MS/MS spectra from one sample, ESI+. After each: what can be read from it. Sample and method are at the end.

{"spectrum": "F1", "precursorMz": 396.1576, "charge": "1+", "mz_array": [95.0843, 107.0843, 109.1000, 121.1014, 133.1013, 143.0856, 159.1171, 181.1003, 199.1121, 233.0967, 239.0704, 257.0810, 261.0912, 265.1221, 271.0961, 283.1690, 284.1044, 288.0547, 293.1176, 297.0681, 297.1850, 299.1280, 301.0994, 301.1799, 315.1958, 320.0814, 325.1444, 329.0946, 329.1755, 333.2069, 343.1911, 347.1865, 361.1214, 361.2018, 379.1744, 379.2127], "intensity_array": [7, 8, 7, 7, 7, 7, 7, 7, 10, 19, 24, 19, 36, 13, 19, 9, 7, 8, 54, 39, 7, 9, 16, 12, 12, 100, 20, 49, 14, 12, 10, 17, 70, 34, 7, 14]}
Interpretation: Tentative composition C20H27ClNO5+. Confidence 0.81. Observed at 9.3 min.
Assigned peaks: m/z 361.1214 C20H22ClO4+; m/z 347.1865 C20H27O5+; m/z 329.1755 C20H25O4+; m/z 329.0946 C19H18ClO3+; m/z 325.1444 C17H24ClNO3+•; m/z 320.0814 C17H17ClO4+•; m/z 315.1958 C20H27O3+; m/z 301.1799 C19H25O3+; m/z 301.0994 C18H18ClO2+; m/z 299.1280 C18H19O4+; m/z 297.1850 C20H25O2+; m/z 297.0681 C18H14ClO2+; m/z 293.1176 C16H20ClNO2+•; m/z 284.1044 C14H19ClNO3+; m/z 283.1690 C19H23O2+; m/z 265.1221 C18H17O2+; m/z 261.0912 C15H16ClNO+•; m/z 257.0810 C12H16ClNO3+•; m/z 239.0704 C12H14ClNO2+•; m/z 233.0967 C17H13O+; m/z 199.1121 C14H15O+; m/z 159.1171 C12H15+; m/z 143.0856 C11H11+; m/z 133.1013 C10H13+; m/z 121.1014 C9H13+

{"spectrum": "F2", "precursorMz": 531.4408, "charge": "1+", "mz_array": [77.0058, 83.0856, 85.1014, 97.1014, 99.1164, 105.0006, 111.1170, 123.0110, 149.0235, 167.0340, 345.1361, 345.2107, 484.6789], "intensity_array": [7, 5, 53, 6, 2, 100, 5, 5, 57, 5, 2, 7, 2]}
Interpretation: Composition C34H59O4+; not identified further. Likely class: Benzene and substituted derivatives. Confidence 0.94. Observed at 13.0 min.
Assigned peaks: m/z 167.0340 C8H7O4+; m/z 149.0235 C8H5O3+; m/z 111.1170 C8H15+; m/z 97.1014 C7H13+; m/z 85.1014 C6H13+; m/z 83.0856 C6H11+

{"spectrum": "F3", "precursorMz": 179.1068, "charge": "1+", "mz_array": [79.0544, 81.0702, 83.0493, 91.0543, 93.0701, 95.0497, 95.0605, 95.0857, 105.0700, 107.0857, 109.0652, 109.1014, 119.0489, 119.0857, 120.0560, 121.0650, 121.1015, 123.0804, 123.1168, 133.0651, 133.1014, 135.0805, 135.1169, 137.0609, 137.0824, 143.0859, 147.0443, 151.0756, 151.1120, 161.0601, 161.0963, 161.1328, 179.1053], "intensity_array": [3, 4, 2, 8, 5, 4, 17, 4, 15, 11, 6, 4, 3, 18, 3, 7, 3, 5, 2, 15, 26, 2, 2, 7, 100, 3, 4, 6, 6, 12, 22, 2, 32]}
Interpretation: Composition C11H15O2+; not identified further. Observed at 15.0 min.

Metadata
Source given for the study: environmental samples
Instrument: Q Exactive
Study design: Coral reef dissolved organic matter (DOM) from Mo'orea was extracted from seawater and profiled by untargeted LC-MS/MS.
Material: seawater DOM (PPL extract)
Method: Q Exactive LC-MS/MS, PPL extract
Setting: coral reef, Mo'orea
Title: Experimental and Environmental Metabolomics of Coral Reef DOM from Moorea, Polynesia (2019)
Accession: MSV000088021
